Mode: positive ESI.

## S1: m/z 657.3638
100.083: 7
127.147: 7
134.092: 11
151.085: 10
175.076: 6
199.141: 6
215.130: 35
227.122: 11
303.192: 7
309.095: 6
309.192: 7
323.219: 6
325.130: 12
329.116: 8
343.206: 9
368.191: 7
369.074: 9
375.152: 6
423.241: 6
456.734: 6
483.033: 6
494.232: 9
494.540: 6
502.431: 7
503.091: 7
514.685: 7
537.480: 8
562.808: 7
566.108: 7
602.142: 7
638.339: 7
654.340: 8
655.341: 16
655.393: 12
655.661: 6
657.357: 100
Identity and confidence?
Best ion formula, uncertain: C35H54NaO10+. A better scan would help confirm this. tR 4.6 min.

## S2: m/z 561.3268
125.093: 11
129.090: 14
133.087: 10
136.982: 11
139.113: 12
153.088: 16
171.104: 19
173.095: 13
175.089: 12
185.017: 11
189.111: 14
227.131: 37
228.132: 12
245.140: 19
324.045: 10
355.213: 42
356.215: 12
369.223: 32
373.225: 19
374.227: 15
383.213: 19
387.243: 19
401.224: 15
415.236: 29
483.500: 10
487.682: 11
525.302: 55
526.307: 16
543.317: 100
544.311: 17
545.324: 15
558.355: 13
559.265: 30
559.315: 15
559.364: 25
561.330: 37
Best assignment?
The ion is C28H49O11+. A better scan would help confirm this. tR 4.8 min.

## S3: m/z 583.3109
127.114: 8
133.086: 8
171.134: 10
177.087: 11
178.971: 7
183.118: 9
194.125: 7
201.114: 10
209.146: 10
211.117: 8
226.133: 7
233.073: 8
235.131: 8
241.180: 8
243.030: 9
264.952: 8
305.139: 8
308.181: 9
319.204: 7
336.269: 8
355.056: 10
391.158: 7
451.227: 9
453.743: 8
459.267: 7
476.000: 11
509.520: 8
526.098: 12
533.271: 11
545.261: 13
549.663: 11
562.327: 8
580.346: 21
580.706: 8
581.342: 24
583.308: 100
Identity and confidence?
Best ion formula, uncertain: C28H48NaO11+. Another ion of the same compound would help confirm this. tR 4.8 min.

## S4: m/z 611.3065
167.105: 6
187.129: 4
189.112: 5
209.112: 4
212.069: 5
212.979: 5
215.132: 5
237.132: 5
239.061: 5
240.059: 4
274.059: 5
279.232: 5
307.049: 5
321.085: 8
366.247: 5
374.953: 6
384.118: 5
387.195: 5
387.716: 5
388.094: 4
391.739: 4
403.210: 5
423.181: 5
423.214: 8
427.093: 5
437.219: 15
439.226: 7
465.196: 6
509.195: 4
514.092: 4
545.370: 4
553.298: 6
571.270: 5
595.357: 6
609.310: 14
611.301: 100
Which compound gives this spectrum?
Best ion formula, uncertain: C29H48NaO12+. A better scan would help confirm this. tR 4.9 min.

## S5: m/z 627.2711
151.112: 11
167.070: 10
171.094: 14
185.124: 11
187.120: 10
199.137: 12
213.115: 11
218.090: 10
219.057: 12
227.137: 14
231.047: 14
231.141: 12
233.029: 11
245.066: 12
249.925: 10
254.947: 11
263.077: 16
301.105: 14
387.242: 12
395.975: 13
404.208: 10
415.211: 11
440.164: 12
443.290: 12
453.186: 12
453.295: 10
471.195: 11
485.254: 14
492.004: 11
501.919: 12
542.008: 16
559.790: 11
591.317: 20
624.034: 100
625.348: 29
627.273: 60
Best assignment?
Best ion formula, uncertain: C36H39N2O8+. Another ion of the same compound would help confirm this. tR 4.9 min.

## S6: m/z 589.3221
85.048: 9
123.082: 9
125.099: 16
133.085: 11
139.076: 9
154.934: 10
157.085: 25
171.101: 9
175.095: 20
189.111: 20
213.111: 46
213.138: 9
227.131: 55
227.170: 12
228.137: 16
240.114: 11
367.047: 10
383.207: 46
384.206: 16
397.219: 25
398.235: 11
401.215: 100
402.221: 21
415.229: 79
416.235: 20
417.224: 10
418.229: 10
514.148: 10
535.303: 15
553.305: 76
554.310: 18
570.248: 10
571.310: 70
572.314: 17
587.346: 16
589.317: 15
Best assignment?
The ion is C29H49O12+. A better scan would help confirm this. tR 4.9 min.

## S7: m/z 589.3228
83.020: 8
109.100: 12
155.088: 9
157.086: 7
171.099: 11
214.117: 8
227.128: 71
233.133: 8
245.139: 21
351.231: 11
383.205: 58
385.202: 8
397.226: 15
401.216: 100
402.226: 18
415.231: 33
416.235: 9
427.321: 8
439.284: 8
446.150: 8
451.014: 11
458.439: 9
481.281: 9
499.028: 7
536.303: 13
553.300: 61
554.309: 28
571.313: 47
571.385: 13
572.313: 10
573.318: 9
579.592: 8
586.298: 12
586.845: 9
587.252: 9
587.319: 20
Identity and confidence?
Best ion formula, uncertain: C29H49O12+. tR 4.9 min.
Assigned peaks: 157.086 = C8H13O3+ | 227.128 = C12H19O4+ | 245.139 = C12H21O5+ | 383.205 = C20H31O7+ | 401.216 = C20H33O8+ | 415.231 = C21H35O8+ | 439.284 = C28H39O4+ | 481.281 = C26H41O8+ | 553.300 = C29H45O10+ loss of 2 H2O | 554.309 = C29H46O10+•

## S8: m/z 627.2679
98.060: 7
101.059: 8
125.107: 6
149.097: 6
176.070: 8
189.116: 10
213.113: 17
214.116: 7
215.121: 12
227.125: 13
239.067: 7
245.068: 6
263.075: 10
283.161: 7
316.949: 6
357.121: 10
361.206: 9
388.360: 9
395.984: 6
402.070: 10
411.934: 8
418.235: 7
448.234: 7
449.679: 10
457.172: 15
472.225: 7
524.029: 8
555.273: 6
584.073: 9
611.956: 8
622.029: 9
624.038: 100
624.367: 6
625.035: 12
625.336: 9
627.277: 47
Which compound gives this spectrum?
Fragments with one fitting formula: 125.107 C7H13N2+, 101.059 C5H9O2+, 98.060 C5H8NO+. Formula: undetermined. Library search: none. tR 4.9 min.

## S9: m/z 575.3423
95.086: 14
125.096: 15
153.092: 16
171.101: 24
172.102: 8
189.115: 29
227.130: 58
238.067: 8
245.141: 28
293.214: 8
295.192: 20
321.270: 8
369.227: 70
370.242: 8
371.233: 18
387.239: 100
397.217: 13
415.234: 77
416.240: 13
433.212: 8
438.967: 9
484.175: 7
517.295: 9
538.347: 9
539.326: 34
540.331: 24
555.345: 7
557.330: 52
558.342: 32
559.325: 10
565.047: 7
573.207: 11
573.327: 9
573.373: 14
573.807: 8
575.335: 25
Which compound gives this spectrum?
The ion is C29H51O11+. A better scan would help confirm this. tR 5.0 min.

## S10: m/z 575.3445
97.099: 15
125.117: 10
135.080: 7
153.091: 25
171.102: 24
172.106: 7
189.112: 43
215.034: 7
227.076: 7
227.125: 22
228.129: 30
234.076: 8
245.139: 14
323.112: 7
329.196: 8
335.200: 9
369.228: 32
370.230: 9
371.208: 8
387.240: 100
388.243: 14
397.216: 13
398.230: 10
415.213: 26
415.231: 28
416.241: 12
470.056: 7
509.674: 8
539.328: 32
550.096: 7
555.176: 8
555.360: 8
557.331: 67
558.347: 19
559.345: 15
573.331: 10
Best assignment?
The ion is C29H51O11+. A better scan would help confirm this. tR 5.0 min.

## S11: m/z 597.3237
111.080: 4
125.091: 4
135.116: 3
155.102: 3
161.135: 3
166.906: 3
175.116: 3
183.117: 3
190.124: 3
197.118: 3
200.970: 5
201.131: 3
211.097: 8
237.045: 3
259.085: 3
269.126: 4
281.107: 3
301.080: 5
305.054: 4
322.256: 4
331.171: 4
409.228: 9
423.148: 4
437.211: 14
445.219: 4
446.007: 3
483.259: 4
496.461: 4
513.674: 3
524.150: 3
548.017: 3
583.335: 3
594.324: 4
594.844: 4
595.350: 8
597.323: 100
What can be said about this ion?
The ion is C29H50NaO11+. A better scan would help confirm this. tR 5.0 min.

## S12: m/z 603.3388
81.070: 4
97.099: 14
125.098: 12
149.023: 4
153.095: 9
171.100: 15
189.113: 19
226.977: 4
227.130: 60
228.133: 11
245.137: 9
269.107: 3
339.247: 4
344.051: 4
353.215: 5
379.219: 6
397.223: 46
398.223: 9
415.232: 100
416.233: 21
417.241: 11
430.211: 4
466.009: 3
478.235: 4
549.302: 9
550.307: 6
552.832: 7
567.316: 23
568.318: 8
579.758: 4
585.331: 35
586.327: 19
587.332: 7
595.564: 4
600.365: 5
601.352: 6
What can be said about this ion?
Best ion formula, uncertain: C30H51O12+. Another ion of the same compound would help confirm this. tR 5.1 min.

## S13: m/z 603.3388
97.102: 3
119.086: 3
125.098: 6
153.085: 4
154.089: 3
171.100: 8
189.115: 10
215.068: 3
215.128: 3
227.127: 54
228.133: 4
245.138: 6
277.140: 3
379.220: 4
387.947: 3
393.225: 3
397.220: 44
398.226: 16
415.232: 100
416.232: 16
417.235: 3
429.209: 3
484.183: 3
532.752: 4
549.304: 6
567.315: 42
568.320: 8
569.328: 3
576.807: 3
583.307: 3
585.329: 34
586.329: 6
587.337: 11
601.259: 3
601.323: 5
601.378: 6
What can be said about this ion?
Best ion formula, uncertain: C30H51O12+. tR 5.1 min.
Assigned peaks: 227.127 = C12H19O4+ | 245.138 = C12H21O5+ | 397.220 = C21H33O7+ | 415.232 = C21H35O8+ | 549.304 = C30H45O9+ loss of 3 H2O | 567.315 = C30H47O10+ loss of 2 H2O | 585.329 = C30H49O11+ loss of H2O

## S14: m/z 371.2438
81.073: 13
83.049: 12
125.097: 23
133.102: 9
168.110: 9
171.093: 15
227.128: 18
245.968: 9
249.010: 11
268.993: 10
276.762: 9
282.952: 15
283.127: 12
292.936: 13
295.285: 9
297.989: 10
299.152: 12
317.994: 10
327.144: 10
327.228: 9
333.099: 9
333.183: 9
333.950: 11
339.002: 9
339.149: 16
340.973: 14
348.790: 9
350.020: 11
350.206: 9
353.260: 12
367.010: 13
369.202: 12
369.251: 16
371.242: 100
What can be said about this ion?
Best ion formula, uncertain: C20H35O6+. A better scan would help confirm this. tR 5.4 min.

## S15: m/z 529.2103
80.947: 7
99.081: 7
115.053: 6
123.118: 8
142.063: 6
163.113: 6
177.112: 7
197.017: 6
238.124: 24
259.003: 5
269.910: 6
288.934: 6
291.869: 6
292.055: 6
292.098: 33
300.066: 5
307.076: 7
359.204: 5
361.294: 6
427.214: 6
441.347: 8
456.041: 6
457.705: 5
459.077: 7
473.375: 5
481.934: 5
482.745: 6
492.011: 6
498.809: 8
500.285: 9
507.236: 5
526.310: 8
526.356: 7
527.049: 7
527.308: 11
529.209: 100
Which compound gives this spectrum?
Likely Asperphenamate, O=C(NC(COC(=O)C(Cc1ccccc1)NC(=O)c1ccccc1)Cc1ccccc1)c1ccccc1 (C32H30N2O4, [M+Na]+). tR 5.6 min.

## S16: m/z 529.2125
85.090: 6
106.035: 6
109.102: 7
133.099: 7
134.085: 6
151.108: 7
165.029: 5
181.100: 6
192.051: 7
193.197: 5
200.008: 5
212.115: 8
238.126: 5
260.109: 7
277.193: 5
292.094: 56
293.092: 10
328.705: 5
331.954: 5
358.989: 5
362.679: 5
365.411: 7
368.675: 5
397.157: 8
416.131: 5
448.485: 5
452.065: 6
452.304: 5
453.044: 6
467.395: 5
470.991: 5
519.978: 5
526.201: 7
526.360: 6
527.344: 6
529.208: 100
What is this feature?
Likely Asperphenamate, O=C(NC(COC(=O)C(Cc1ccccc1)NC(=O)c1ccccc1)Cc1ccccc1)c1ccccc1 (C32H30N2O4, [M+Na]+). A better scan would help confirm this. tR 5.6 min.
Chance of each structure for C32H30N2O4 [M+Na]+: 0.81 Asperphenamate, O=C(NC(COC(=O)C(Cc1ccccc1)NC(=O)c1ccccc1)Cc1ccccc1)c1ccccc1 | 0.19 other
Assigned peaks: 109.102 = C8H13+ | 151.108 = C5H15N2O3+ | 165.029 = C7H5N2O3+ | 181.100 = C14H13+ | 192.051 = C7H9N2NaO3+• | 212.115 = C10H16N2O3+• | 292.094 = C16H15NNaO3+ | 529.208 = precursor
